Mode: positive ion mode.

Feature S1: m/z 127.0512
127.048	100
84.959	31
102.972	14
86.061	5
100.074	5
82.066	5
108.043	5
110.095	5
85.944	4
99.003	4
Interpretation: No annotation. RT = 46 s

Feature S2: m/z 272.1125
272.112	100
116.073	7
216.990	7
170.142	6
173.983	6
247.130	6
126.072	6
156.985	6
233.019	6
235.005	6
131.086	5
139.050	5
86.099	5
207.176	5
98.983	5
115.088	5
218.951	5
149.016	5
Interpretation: The ion is C10H19NNaO6+. Another ion of the same compound would help confirm this. RT = 46 s

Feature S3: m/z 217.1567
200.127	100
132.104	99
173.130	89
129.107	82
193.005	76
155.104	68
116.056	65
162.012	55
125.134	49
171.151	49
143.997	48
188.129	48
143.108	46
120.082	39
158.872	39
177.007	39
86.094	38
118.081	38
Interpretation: Neutral losses: CH2O2 to 171.151. By mass alone: 125.134 C9H17+. Formula candidates: C10H21N2O3+ (47% of fragment height). RT = 47 s

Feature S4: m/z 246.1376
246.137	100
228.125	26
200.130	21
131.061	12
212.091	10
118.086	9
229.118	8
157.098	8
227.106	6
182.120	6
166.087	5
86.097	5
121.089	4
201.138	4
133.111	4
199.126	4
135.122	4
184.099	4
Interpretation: Neutral losses: CH2O2 + H2O to 182.120. Ion formula probably C11H20NO5+. This scan alone may not settle the call. RT = 48 s

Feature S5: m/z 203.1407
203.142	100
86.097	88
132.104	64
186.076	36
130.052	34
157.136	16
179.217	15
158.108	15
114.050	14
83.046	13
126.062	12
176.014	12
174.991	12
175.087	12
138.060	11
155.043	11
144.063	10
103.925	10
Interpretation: Neutral losses: CH2O2 to 157.136. Assigned ions: 132.104 C6H14NO2+, 130.052 C5H8NO3+, 86.097 C5H12N+. Likely formula C9H18N2O3 ([M+H]+, ion C9H19N2O3+). RT = 50 s.
Structure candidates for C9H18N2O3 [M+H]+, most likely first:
  Ala-Ile, CCC(C)C(NC(=O)C(C)N)C(=O)O (33%)
  Ala-Leu, CC(C)CC(NC(=O)C(C)N)C(=O)O (8%)
  other (59%)

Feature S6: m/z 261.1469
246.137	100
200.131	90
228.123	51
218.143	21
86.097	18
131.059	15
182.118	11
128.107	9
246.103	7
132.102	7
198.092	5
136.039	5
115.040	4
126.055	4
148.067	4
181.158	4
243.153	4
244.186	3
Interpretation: Neutral losses: HNCO to 218.143. Peaks explained: 218.143 C10H20NO4+, 200.131 C10H18NO3+, 86.097 C5H12N+. Likely formula C11H20N2O5 ([M+H]+, ion C11H21N2O5+). RT = 51 s

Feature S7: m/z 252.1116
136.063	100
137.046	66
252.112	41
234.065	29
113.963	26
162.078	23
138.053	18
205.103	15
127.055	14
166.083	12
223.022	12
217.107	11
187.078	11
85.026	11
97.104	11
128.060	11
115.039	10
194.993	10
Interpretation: Likely formula C10H13N5O3 ([M+H]+, ion C10H14N5O3+). This scan alone may not settle the call. RT = 52 s.
Structure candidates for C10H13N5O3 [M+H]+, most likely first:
  cordycepin, Nc1ncnc2c1ncn2C1OC(CO)CC1O (24%)
  5'-deoxyadenosine, CC1OC(n2cnc3c(N)ncnc32)C(O)C1O (7%)
  Deoxyadenosine, Nc1ncnc2c1ncn2C1CC(O)C(CO)O1 (4%)
  Oxetanocin A, Nc1ncnc2c1ncn2C1OC(CO)C1CO (3%)
  other (62%)

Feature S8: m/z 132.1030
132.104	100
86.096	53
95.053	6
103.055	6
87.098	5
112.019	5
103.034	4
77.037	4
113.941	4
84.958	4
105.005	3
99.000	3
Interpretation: Tentatively Leucine, CC(C)CC(N)C(=O)O or a related isomer (C6H13NO2, [M+H]+). This scan alone may not settle the call. RT = 53 s.
Structure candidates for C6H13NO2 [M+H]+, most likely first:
  Leucine, CC(C)CC(N)C(=O)O (56%)
  Isoleucine, CCC(C)C(N)C(=O)O (5%)
  other (39%)

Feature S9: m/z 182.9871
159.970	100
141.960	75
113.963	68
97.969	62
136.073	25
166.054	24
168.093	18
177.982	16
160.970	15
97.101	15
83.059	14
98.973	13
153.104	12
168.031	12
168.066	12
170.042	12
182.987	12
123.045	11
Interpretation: Likely inorganic or metal-containing ion. This scan alone may not settle the call. RT = 53 s

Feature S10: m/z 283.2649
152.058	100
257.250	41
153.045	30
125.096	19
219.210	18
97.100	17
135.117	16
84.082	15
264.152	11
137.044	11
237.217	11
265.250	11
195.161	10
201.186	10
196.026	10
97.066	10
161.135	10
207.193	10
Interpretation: By mass alone: 97.100 C7H13+. RT = 54 s

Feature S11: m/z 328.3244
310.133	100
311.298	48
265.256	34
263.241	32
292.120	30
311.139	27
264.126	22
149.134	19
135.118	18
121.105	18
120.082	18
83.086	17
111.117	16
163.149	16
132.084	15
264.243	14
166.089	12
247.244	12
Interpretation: Neutral losses: NH3 to 311.298. Peaks explained: 311.298 C20H39O2+, 265.256 C18H33O+, 149.134 C11H17+, 135.118 C10H15+, 111.117 C8H15+, 83.086 C6H11+. Likely formula C20H38O2 ([M+NH4]+, ion C20H42NO2+). Some main peaks are unassigned, so the spectrum may be mixed. RT = 59 s

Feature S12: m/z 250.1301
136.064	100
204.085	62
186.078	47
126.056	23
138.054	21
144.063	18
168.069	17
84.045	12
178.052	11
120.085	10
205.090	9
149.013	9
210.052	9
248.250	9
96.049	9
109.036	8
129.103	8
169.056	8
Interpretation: The ion is C10H20NO6+. This scan alone may not settle the call. RT = 61 s

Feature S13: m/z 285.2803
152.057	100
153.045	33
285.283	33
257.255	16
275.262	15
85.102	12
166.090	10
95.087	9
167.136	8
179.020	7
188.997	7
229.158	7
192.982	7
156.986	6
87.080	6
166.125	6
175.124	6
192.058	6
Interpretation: The ion is C18H37O2+. This scan alone may not settle the call. Some main peaks are unassigned, so the spectrum may be mixed. RT = 62 s

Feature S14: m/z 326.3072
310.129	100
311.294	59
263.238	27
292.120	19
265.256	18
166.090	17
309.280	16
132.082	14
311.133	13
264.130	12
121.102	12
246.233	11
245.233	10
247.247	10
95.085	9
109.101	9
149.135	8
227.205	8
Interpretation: Neutral losses: NH3 to 309.280. Fragments: 309.280 C20H37O2+, 265.256 C18H33O+, 263.238 C18H31O+. Ion formula probably C20H40NO2+. RT = 62 s

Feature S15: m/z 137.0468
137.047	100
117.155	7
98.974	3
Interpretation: Ion formula probably C5H5N4O+. This scan alone may not settle the call. RT = 63 s

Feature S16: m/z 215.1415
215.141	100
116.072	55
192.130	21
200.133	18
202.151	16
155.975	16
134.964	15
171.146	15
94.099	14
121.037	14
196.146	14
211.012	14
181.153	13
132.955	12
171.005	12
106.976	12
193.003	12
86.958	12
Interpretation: Ion formula probably C10H19N2O3+. This scan alone may not settle the call. Some main peaks are unassigned, so the spectrum may be mixed. RT = 65 s

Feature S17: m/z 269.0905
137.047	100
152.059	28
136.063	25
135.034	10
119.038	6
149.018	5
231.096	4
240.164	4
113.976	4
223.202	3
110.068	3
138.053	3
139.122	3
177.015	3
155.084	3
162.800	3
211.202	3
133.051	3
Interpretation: Neutral losses: C5H8O4 to 137.047. [M+H]+ of C10H12N4O5; best candidate, uncertain: Inosine, O=c1nc[nH]c2c1ncn2C1OC(CO)C(O)C1O. RT = 66 s.
Structure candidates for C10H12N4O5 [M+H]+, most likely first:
  Inosine, O=c1nc[nH]c2c1ncn2C1OC(CO)C(O)C1O (69%)
  Allopurinol riboside, OCC1OC(n2ncc3c(O)ncnc32)C(O)C1O (11%)
  other (20%)

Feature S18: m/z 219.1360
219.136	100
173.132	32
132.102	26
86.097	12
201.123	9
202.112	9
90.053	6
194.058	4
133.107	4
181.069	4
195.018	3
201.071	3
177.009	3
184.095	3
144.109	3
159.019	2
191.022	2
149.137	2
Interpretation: Neutral losses: NH3 to 202.112, CH2O2 to 173.132. Fragments: 132.102 C6H14NO2+, 86.097 C5H12N+. Likely formula C9H18N2O4 ([M+H]+, ion C9H19N2O4+). RT = 68 s

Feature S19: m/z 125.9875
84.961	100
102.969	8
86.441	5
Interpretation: Ion formula probably C3H6Cl2N+. This scan alone may not settle the call. RT = 70 s

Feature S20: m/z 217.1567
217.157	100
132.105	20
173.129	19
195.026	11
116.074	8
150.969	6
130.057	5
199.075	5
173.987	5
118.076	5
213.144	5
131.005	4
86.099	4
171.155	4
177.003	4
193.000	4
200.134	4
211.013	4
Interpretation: The ion is C10H21N2O3+. This scan alone may not settle the call. RT = 75 s

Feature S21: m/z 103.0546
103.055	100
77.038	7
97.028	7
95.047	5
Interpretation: The ion is C8H7+. This scan alone may not settle the call. RT = 75 s

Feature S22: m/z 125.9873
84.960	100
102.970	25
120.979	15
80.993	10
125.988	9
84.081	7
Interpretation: Likely inorganic or metal-containing ion. RT = 76 s

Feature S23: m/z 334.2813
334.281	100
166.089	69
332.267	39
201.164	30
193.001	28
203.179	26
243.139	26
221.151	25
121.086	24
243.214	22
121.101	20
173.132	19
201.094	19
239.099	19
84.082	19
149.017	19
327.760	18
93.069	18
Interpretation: By mass alone: 121.086 C5H13O3+, 84.082 C5H10N+. Commonly read as 84.082 (lysine or pipecolate immonium), though other structures fit. RT = 77 s

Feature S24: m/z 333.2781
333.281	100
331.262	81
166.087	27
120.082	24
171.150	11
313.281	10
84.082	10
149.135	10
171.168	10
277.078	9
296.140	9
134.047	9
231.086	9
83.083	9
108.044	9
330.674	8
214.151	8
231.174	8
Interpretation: By mass alone: 149.135 C11H17+, 84.082 C5H10N+. RT = 79 s

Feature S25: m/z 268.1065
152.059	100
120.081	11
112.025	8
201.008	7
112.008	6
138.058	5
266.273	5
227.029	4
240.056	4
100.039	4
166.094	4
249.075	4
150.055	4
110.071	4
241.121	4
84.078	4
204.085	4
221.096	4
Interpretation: Likely formula C10H13N5O4 ([M+H]+, ion C10H14N5O4+). This scan alone may not settle the call. RT = 82 s.
Structure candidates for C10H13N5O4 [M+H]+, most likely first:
  2'-Deoxyguanosine, N=c1nc(O)c2ncn(C3CC(O)C(CO)O3)c2[nH]1 (40%)
  Nc1nc(=O)[nH]c2c1ncn2C1CC(O)C(CO)O1 (4%)
  other (56%)

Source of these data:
Organism or sample type: Mus musculus
Mass spectrometer: maXis
Study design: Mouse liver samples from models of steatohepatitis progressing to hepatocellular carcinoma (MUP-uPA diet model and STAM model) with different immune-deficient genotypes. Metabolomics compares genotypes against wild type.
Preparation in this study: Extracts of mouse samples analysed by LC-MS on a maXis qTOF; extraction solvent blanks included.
Model: MUP-uPA
Genotype: Cd8a knockout
Project: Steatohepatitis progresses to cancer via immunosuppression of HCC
